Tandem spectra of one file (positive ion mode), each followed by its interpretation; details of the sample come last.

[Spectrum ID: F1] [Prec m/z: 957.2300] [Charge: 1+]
m/z 153.018 (100) C7H5O4+
m/z 265.035 (89) C12H9O7+
m/z 329.050 (72) C13H13O10+
m/z 341.102 (70) C19H17O6+
m/z 267.050 (66) C12H11O7+
m/z 237.039 (60) C11H9O6+
m/z 467.134 (50) C25H23O9+
m/z 311.040 (29) C13H11O9+
m/z 209.045 (29) C10H9O5+
m/z 195.029 (18) C9H7O5+
m/z 207.029 (18) C10H7O5+
m/z 236.032 (17) C11H8O6+•
m/z 181.086 (15) C10H13O3+
m/z 249.039 (14) C12H9O6+
m/z 287.055 (13) C15H11O6+
m/z 183.029 (11) C8H7O5+
m/z 275.019 (10) C13H7O7+
m/z 247.024 (8) C12H7O6+
m/z 191.034 (8) C10H7O4+
m/z 629.185 (8) C31H33O14+
m/z 221.045 (6) C11H9O5+
m/z 293.029 (5) C13H9O8+
m/z 219.029 (5) C11H7O5+
m/z 179.034 (5) C9H7O4+
m/z 193.050 (4) C10H9O4+
m/z 231.029 (4) C12H7O5+
m/z 263.164 (4)
m/z 141.018 (3)
Result: C44H45O24+; most likely C44H44O24 as [M+H]+. No structure assigned. It comes off at 5.0 min.

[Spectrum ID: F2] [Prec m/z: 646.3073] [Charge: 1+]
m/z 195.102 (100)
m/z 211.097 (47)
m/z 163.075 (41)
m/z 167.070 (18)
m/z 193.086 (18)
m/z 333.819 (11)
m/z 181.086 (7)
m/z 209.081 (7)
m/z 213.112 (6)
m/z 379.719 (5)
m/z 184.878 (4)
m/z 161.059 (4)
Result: Candidate ion formulas, none certain: C30H48NO14+ (score 0.68, explains 80%). Top candidate: [M+NH4]+ of C30H44O14. If C30H48NO14+: fragment formulas: 213.112 C11H17O4+, 211.097 C11H15O4+, 209.081 C11H13O4+, 195.102 C11H15O3+, 193.086 C11H13O3+, 181.086 C10H13O3+, 167.070 C9H11O3+, 163.075 C10H11O2+. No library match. It comes off at 4.3 min.

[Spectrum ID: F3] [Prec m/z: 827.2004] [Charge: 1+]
m/z 651.169 (100) C33H31O14+
m/z 311.074 (51)
m/z 363.083 (43)
m/z 489.119 (15) C27H21O9+
m/z 827.195 (6) C39H39O20+ (precursor)
m/z 309.038 (5) C17H9O6+
m/z 739.181 (4)
m/z 764.722 (4)
m/z 160.039 (3)
m/z 363.125 (3)
m/z 147.998 (3)
m/z 84.067 (3)
m/z 137.096 (3)
Result: C39H39O20+; most likely C39H38O20 as [M+H]+. No structure assigned. A better scan would help confirm this. It comes off at 5.2 min.
Ranked candidates for C39H38O20 [M+H]+: 0.08 O=C(O)CC(=O)OCC1OC(c2c(OC3OC(COC(=O)C=Cc4ccc(O)cc4)C(O)C(O)C3O)cc3oc(-c4ccc(O)cc4)cc(=O)c3c2O)C(O)C(O)C1O (in silico); 0.03 O=C(O)CC(=O)OCC1OC(c2c(O)cc3oc(-c4ccc(O)cc4)cc(=O)c3c2O)C(OC2OC(COC(=O)C=Cc3ccc(O)cc3)C(O)C(O)C2O)C(O)C1O (in silico); 0.89 none of these

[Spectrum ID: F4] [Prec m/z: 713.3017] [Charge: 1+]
m/z 263.164 (100) C16H23O3+
m/z 195.102 (86) C11H15O3+
m/z 207.102 (26) C12H15O3+
m/z 139.039 (11) C7H7O3+
m/z 389.196 (9) C22H29O6+
m/z 219.101 (8) C13H15O3+
m/z 321.133 (5) C17H21O6+
m/z 261.112 (5) C15H17O4+
m/z 85.029 (3)
m/z 237.112 (3)
m/z 221.117 (3)
m/z 249.149 (3)
m/z 127.039 (2)
Result: Tentative composition C34H49O16+. It comes off at 5.0 min.

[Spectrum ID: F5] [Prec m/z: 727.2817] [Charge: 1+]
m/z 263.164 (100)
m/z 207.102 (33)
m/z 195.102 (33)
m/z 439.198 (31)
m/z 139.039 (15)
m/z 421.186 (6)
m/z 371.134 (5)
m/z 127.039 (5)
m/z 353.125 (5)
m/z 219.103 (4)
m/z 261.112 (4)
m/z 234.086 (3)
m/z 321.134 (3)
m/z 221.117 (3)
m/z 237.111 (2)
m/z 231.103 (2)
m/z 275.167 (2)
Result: Candidate ion formulas, none certain: C34H47O17+ (score 0.87, explains 92%). Top candidate: [M+H]+ of C34H46O17. If C34H47O17+: fragments: 439.198 C22H31O9+, 421.186 C22H29O8+, 371.134 C17H23O9+, 353.125 C17H21O8+, 263.164 C16H23O3+, 219.103 C13H15O3+, 207.102 C12H15O3+, 195.102 C11H15O3+, 139.039 C7H7O3+, 127.039 C6H7O3+. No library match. It comes off at 4.4 min.

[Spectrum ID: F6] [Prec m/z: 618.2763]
m/z 195.102 (100) C11H15O3+
m/z 163.075 (53) C10H11O2+
m/z 211.097 (51) C11H15O4+
m/z 167.071 (30) C9H11O3+
m/z 209.081 (27) C11H13O4+
m/z 213.113 (26) C11H17O4+
m/z 193.086 (22) C11H13O3+
m/z 391.174 (16) C21H27O7+
m/z 181.086 (14) C10H13O3+
m/z 413.113 (10)
m/z 346.028 (9)
m/z 115.040 (9) C5H7O3+
m/z 296.091 (8) C17H14NO4+
m/z 341.124 (8) C16H21O8+
m/z 207.101 (8) C12H15O3+
m/z 221.081 (8) C12H13O4+
m/z 153.018 (8) C7H5O4+
m/z 321.133 (7) C17H21O6+
m/z 127.039 (7) C6H7O3+
m/z 161.060 (6) C10H9O2+
m/z 303.125 (5)
m/z 223.097 (5) C12H15O4+
m/z 197.118 (5) C11H17O3+
m/z 97.029 (5) C5H5O2+
m/z 195.065 (5) C10H11O4+
m/z 163.039 (5) C9H7O3+
m/z 135.080 (4) C9H11O+
m/z 253.107 (4)
Result: C28H44NO14+; most likely C28H40O14 as [M+NH4]+. No structure assigned. It comes off at 4.2 min.

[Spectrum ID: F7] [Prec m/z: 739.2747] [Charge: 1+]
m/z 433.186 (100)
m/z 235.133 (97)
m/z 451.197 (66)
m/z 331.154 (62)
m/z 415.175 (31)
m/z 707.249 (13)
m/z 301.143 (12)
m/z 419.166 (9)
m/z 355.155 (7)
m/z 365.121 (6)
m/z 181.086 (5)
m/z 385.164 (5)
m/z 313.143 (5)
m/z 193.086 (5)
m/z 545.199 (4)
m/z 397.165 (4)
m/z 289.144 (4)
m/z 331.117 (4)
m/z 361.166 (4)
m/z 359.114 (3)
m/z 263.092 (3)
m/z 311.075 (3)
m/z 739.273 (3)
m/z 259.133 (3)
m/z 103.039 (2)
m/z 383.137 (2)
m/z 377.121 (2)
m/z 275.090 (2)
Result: Mass differences fit CH4O to 707.249. Candidate ion formulas, none certain: C42H43O12+ (score 0.56, explains 97%). Top candidate: [M+H]+ of C42H42O12. If C42H43O12+: main product ions: 707.249 C41H39O11+, 545.199 C35H29O6+, 451.197 C23H31O9+, 433.186 C23H29O8+, 419.166 C29H23O3+, 415.175 C23H27O7+, 397.165 C23H25O6+, 385.164 C22H25O6+, 355.155 C21H23O5+, 331.154 C19H23O5+, 313.143 C19H21O4+, 301.143 C18H21O4+, 235.133 C14H19O3+, 193.086 C11H13O3+, 181.086 C10H13O3+. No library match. It comes off at 5.2 min.

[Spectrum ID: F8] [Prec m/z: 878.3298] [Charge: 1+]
m/z 235.133 (100) C14H19O3+
m/z 181.086 (38) C10H13O3+
m/z 411.165 (33) C20H27O9+
m/z 537.196 (14) C26H33O12+
m/z 357.118 (14) C16H21O9+
m/z 393.154 (5) C20H25O8+
m/z 361.164 (3)
m/z 519.187 (3)
m/z 339.108 (3)
m/z 193.085 (3)
m/z 205.086 (3)
m/z 127.039 (2)
m/z 307.117 (2)
m/z 747.471 (2)
Result: Tentative composition C38H56NO22+. Another ion of the same compound would help confirm this. It comes off at 4.0 min.

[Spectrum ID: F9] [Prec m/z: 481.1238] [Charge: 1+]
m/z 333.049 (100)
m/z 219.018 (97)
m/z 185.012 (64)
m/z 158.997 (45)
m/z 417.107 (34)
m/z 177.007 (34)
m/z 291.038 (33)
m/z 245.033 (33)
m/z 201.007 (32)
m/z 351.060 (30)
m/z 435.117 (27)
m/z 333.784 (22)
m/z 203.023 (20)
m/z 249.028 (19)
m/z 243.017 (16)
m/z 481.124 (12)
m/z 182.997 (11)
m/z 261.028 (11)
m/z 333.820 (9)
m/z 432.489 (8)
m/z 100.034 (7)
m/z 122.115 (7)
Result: Mass differences fit CH2O2 to 435.117, CH2O2 + H2O to 417.107. Formula: undetermined. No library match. It comes off at 3.7 min.

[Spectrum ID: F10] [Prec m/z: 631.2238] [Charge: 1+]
m/z 181.086 (100) C10H13O3+
m/z 307.118 (30) C16H19O6+
m/z 127.039 (11) C6H7O3+
m/z 205.086 (5) C12H13O3+
m/z 247.096 (4) C14H15O4+
m/z 139.039 (4)
m/z 269.983 (3)
m/z 230.983 (3)
m/z 262.890 (3)
m/z 306.128 (3)
m/z 135.860 (3)
m/z 54.947 (2)
m/z 82.957 (2)
Result: Tentative composition C28H39O16+. It comes off at 3.9 min.

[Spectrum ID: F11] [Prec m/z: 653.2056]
m/z 653.205 (100) C28H38NaO16+ (precursor)
m/z 277.035 (27) C13H9O7+
m/z 491.151 (19) C22H28NaO11+
m/z 153.018 (18) C7H5O4+
m/z 303.014 (18)
m/z 365.121 (10) C16H22NaO8+
m/z 376.980 (9)
m/z 394.991 (7)
m/z 541.954 (5)
m/z 371.766 (5)
m/z 157.920 (5)
m/z 321.025 (4) C14H9O9+
m/z 247.061 (4) C13H11O5+
m/z 106.943 (4)
Result: Tentative composition C28H38NaO16+. A better scan would help confirm this. It comes off at 3.9 min.

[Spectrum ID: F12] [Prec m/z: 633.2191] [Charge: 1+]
m/z 193.086 (100) C11H13O3+
m/z 181.086 (39) C10H13O3+
m/z 345.134 (35) C19H21O6+
m/z 319.118 (27) C17H19O6+
m/z 165.055 (19) C9H9O3+
m/z 123.044 (14) C7H7O2+
m/z 139.039 (11) C7H7O3+
m/z 223.096 (9) C12H15O4+
m/z 127.039 (8) C6H7O3+
m/z 291.086 (8) C15H15O6+
m/z 147.044 (7) C9H7O2+
m/z 205.086 (7) C12H13O3+
m/z 333.809 (7)
m/z 327.124 (6) C19H19O5+
m/z 333.843 (6)
m/z 347.094 (5)
m/z 85.029 (4)
m/z 427.031 (3)
m/z 489.723 (3)
m/z 74.955 (2)
Result: Tentative composition C31H37O14+. It comes off at 4.3 min.

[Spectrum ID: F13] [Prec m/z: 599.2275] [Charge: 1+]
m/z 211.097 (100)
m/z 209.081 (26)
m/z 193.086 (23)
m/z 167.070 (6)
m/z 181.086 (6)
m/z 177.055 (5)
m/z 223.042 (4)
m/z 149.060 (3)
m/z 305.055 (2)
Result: Candidate ion formulas, none certain: C23H39N2O16+ (score 0.39, explains 93%). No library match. It comes off at 4.1 min.

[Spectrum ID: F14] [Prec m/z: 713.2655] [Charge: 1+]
m/z 249.149 (100) C15H21O3+
m/z 425.181 (31) C21H29O9+
m/z 195.102 (19) C11H15O3+
m/z 193.086 (18) C11H13O3+
m/z 181.086 (13) C10H13O3+
m/z 139.039 (9) C7H7O3+
m/z 357.119 (9) C16H21O9+
m/z 207.102 (7) C12H15O3+
m/z 127.039 (6) C6H7O3+
m/z 407.169 (5) C21H27O8+
m/z 219.102 (3)
m/z 339.108 (2)
m/z 237.112 (2)
Result: Tentative composition C33H45O17+. It comes off at 4.3 min.

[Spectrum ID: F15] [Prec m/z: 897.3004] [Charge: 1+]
m/z 721.267 (100) C33H46NaO16+
m/z 897.303 (55) C39H54NaO22+ (precursor)
m/z 433.182 (50)
m/z 559.214 (34) C27H36NaO11+
m/z 311.074 (20) C12H16NaO8+
m/z 379.134 (14) C26H19O3+
m/z 249.149 (13) C15H21O3+
m/z 365.123 (12)
m/z 271.130 (10) C15H20NaO3+
m/z 609.219 (10)
m/z 747.452 (8)
m/z 282.169 (7)
m/z 415.388 (6)
m/z 173.813 (6)
m/z 85.952 (6)
m/z 434.853 (5)
m/z 108.101 (5)
m/z 83.049 (5) C5H7O+
Result: Tentative composition C39H54NaO22+. It comes off at 4.3 min.

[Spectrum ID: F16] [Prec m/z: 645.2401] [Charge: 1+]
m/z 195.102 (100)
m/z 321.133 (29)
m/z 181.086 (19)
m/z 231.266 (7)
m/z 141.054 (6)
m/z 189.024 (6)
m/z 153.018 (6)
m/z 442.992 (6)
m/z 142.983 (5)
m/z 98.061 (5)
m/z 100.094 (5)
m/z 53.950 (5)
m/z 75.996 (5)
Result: Mass differences fit C12H20O10 to 321.133. Candidate ion formulas, none certain: C29H41O16+ (score 0.82, explains 68%). Top candidate: [M+H]+ of C29H40O16. If C29H41O16+: fragment formulas: 321.133 C17H21O6+, 195.102 C11H15O3+, 189.024 C3H9O9+, 181.086 C10H13O3+, 153.018 C7H5O4+, 142.983 CH3O8+, 141.054 C7H9O3+. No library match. It comes off at 4.4 min.

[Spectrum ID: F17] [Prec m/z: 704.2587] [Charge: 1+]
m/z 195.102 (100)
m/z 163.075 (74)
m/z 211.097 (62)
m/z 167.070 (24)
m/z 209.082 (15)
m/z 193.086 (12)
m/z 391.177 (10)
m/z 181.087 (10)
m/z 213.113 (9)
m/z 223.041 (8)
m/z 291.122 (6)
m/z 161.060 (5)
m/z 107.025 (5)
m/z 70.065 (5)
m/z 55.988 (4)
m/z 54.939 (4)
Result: Candidate ion formulas, none certain: C38H39N3NaO9+ (score 0.29, explains 90%). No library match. It comes off at 3.7 min.

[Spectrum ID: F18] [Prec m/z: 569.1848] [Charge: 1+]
m/z 569.184 (100) C24H34NaO14+ (precursor)
m/z 393.152 (94) C18H26NaO8+
m/z 333.824 (14)
m/z 199.022 (11) C6H8NaO6+
m/z 209.118 (11) C12H17O3+
m/z 333.860 (6)
m/z 333.788 (5)
m/z 82.912 (5)
Result: Tentative composition C24H34NaO14+. It comes off at 4.4 min.

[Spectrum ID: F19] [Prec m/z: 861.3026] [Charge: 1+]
m/z 235.133 (100) C14H19O3+
m/z 181.086 (32) C10H13O3+
m/z 411.165 (14) C20H27O9+
m/z 193.086 (12) C11H13O3+
m/z 205.086 (11) C12H13O3+
m/z 223.096 (9) C12H15O4+
m/z 247.096 (8) C14H15O4+
m/z 307.118 (7) C16H19O6+
m/z 259.133 (7) C16H19O3+
m/z 357.119 (6) C16H21O9+
m/z 325.127 (5)
m/z 361.164 (5) C20H25O6+
m/z 289.106 (4) C16H17O5+
m/z 277.143 (4)
m/z 379.176 (3)
m/z 301.145 (3)
m/z 393.156 (3)
m/z 537.198 (3)
m/z 247.133 (2)
m/z 343.138 (2)
m/z 217.087 (2)
m/z 271.097 (2)
m/z 139.039 (2)
Result: Tentative composition C38H53O22+. It comes off at 4.0 min.

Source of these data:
Organism or sample type: Melaleuca alternifolia
Mass spectrometer: Orbitrap Fusion
Material: leaf
Setting: botanical garden, adult live plants
Title: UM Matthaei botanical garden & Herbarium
Keywords: Plant peptides
